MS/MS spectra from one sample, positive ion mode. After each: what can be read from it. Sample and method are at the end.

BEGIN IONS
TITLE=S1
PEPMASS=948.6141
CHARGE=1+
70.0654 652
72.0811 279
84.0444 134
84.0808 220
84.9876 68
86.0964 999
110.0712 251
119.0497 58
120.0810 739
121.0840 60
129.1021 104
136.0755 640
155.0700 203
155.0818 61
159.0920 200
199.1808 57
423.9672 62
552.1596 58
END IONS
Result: Low-mass fragments fit 159.0920 C10H11N2+, 155.0818 C7H11N2O2+, 155.0700 C8H11O3+, 136.0755 C8H10NO+, 129.1021 C6H13N2O+, 120.0810 C8H10N+, 110.0712 C5H8N3+, 86.0964 C5H12N+, 84.0808 C5H10N+, 84.0444 C4H6NO+, 72.0811 C4H10N+, 70.0654 C4H8N+. Elutes at 5.5 min.

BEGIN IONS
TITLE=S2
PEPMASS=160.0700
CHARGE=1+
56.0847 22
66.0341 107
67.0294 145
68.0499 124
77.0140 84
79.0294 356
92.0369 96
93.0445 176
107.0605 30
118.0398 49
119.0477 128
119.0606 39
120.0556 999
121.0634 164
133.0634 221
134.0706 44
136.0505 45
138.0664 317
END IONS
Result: Low-mass fragments fit 93.0445 C5H5N2+. Elutes at 11.5 min.

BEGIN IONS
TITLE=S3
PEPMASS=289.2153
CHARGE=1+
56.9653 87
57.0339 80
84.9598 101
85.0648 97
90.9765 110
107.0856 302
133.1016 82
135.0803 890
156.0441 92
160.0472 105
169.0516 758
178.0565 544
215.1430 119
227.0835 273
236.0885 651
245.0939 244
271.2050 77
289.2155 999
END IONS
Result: Best ion formula, uncertain: C19H29O2+. A better scan would help confirm this. Much of the strong signal is not assigned to this ion. Elutes at 5.5 min.

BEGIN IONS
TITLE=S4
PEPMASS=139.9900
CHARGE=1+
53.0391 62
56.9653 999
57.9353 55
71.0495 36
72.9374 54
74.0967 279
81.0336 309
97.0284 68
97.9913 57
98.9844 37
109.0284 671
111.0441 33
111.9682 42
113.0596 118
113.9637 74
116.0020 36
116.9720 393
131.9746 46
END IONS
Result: Unknown. Elutes at 5.4 min.

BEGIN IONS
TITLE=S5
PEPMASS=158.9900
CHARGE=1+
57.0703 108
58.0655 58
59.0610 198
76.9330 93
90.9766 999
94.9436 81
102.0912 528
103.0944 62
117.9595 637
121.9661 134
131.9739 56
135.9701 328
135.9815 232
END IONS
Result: Likely inorganic or metal-containing ion. Elutes at 9.1 min.

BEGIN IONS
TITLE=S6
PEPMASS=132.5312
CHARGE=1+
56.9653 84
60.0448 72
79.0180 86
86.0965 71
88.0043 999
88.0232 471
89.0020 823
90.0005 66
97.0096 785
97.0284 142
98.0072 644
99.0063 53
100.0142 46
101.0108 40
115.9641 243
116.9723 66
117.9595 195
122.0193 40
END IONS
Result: Unassigned. Elutes at 6.1 min.

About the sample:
Organism or sample type: Homo sapiens
Mass spectrometer: Q Exactive
Study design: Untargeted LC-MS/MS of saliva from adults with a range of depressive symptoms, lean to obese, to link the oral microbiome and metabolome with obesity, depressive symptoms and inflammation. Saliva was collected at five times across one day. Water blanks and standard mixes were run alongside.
Extract: 80% methanol
Material: saliva
Time: 16:00 h
Study: SEED - Saliva Dataset
